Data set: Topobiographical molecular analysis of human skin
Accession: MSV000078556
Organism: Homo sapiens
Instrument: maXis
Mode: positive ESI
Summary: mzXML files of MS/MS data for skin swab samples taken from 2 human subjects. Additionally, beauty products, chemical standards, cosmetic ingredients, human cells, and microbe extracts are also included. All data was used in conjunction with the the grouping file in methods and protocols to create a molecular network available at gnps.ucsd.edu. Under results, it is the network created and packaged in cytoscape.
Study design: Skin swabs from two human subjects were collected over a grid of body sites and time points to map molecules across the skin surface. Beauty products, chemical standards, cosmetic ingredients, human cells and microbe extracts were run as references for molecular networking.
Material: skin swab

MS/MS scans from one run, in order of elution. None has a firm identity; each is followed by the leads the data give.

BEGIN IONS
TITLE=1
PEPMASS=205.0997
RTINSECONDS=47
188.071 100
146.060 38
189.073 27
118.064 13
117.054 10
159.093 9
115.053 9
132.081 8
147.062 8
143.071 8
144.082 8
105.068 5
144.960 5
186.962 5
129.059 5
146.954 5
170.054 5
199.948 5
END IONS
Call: Likely Tryptophan, NC(Cc1c[nH]c2ccccc12)C(=O)O (C11H12N2O2, [M+H]+).
Annotated peaks: 105.068: C8H9+ loss of C3H4N2O2 | 115.053: C9H7+ loss of C2H6N2O2 | 118.064: C8H8N+ from *c1c[nH]c2ccccc12 | 132.081: C9H10N+ from *Cc1c[nH]c2ccccc12 | 146.060: C9H8NO+ loss of C2H5NO | 159.093: C10H11N2+ tryptophan immonium | 188.071: C11H10NO2+ loss of NH3
Chance of each structure for C11H12N2O2 [M+H]+: Tryptophan, NC(Cc1c[nH]c2ccccc12)C(=O)O 0.80 | other 0.20

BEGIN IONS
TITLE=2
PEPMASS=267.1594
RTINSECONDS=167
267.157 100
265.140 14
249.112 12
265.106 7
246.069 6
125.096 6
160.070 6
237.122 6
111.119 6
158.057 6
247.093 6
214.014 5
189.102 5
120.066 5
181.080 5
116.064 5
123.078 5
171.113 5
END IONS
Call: Tentative composition C15H23O4+. A better scan would help confirm this.

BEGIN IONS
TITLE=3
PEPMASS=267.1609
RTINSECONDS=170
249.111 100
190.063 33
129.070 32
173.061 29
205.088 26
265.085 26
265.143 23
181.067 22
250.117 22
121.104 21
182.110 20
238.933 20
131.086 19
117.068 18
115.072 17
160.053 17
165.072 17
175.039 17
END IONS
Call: Tentative composition C15H23O4+. A better scan would help confirm this.

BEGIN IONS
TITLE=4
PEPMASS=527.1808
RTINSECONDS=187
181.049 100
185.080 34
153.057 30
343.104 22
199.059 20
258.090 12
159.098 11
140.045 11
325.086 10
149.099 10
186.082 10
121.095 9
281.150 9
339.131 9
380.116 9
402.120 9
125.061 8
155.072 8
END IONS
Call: Tentative composition C24H31O13+. A better scan would help confirm this.
Annotated peaks: 181.049: C9H9O4+ | 185.080: C9H13O4+ | 199.059: C9H11O5+ | 281.150: C19H21O2+ | 343.104: C15H19O9+ loss of C9H12O4
Chance of each structure for C24H30O13 [M+H]+: COc1cc(C(=O)OCC2OC(Oc3cc(OC)c(OC)c(OC)c3)C(O)C(O)C2O)cc(OC)c1O 0.15 | other 0.85

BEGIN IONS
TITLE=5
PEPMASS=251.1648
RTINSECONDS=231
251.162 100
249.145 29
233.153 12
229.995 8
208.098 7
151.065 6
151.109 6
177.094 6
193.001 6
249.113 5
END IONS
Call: Tentative composition C15H23O3+. A better scan would help confirm this.

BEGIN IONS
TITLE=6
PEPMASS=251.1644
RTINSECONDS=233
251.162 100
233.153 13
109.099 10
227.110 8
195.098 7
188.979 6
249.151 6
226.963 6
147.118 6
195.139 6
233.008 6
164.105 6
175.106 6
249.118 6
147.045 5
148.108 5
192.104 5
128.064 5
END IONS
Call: Tentative composition C15H23O3+.

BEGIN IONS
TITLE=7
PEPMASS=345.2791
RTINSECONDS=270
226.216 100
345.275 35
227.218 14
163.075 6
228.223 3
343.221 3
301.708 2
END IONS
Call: Tentatively CCCCCCCCCCCC(=O)NCCN(CCO)CC(=O)O or a related isomer (C18H36N2O4, [M+H]+).
Annotated peaks: 163.075: C10H11O2+ loss of C8H26N2O2 | 226.216: C14H28NO+ loss of C4H9NO3 | 345.275: C18H37N2O4+ (precursor)
Chance of each structure for C18H36N2O4 [M+H]+: CCCCCCCCCCCC(=O)NCCN(CCO)CC(=O)O 0.67 | other 0.33

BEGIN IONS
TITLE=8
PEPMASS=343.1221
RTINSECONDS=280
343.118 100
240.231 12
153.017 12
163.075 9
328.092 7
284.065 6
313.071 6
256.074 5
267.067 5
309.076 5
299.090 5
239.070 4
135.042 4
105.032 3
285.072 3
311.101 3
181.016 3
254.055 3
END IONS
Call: Reads as calcium adduct ion (CaC18H23O4+).

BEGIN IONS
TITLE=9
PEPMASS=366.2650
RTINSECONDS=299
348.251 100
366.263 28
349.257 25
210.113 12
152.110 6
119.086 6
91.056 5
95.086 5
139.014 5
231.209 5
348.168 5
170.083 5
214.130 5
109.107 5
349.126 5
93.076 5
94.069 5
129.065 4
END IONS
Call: Tentative composition C21H36NO4+.
Annotated peaks: 95.086: C7H11+ | 119.086: C9H11+ | 210.113: C11H16NO3+ loss of C10H20O | 231.209: C17H27+ loss of C4H9NO4 | 348.251: C21H34NO3+ loss of H2O | 366.263: C21H36NO4+ (precursor)

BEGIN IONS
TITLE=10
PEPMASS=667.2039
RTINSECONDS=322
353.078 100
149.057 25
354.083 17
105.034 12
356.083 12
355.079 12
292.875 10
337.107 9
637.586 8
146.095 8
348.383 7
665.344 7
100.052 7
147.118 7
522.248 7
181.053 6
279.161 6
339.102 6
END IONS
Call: Tentative composition C32H36NaO14+. A better scan would help confirm this.
Annotated peaks: 105.034: C7H5O+ | 147.118: C11H15+ | 279.161: C16H23O4+

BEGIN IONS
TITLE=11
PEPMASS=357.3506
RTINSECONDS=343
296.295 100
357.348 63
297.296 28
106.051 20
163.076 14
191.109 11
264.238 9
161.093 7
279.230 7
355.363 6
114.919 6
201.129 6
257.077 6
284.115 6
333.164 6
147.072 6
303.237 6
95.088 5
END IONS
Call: Ion C21H45N2O2+, likely [M+H]+ of C21H44N2O2; structure open. A better scan would help confirm this.
Annotated peaks: 296.295: C19H38NO+ loss of C2H7NO | 357.348: C21H45N2O2+ (precursor)
Chance of each structure for C21H44N2O2 [M+H]+: 3-(hexadecanoylamino)-N,N-dimethylpropan-1-amine oxide, CCCCCCCCCCCCCCCC(=O)NCCC[N+](C)(C)[O-] 0.44 | other 0.56

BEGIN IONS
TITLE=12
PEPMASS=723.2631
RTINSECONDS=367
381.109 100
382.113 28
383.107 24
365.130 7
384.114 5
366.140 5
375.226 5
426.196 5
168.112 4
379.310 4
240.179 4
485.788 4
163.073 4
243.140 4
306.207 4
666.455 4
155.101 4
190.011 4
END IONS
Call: Tentative composition C36H44NaO14+.

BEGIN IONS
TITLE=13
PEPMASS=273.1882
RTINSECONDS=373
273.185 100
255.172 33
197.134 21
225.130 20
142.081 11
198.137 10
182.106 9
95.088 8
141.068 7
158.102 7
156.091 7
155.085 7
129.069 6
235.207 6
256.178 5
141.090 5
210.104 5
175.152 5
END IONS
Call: Tentatively Galaxolidone, CC1COC(=O)c2cc3c(cc21)C(C)(C)C(C)C3(C)C (C18H24O2, [M+H]+).

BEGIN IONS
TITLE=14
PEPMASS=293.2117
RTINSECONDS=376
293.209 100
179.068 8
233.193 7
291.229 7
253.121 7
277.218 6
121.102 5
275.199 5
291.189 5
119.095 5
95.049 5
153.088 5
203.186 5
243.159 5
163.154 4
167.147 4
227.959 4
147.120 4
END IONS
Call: Tentative composition C18H29O3+. A better scan would help confirm this.

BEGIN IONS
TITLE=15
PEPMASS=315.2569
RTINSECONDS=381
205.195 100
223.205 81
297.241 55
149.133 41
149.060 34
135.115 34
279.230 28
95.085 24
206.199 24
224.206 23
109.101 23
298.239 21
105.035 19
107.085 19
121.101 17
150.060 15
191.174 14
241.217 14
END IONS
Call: Tentatively the lipid MG 15:1 (C18H34O4, [M+H]+).
Annotated peaks: 95.085: C7H11+ | 107.085: C8H11+ | 109.101: C8H13+ | 121.101: C9H13+ loss of C9H22O4 | 135.115: C10H15+ loss of C8H20O4 | 149.133: C11H17+ loss of C7H18O4 | 205.195: C15H25+ loss of C3H10O4 | 223.205: C15H27O+ loss of C3H8O3 | 241.217: C15H29O2+ loss of C3H6O2 | 279.230: C18H31O2+ loss of 2 H2O | 297.241: C18H33O3+ loss of H2O
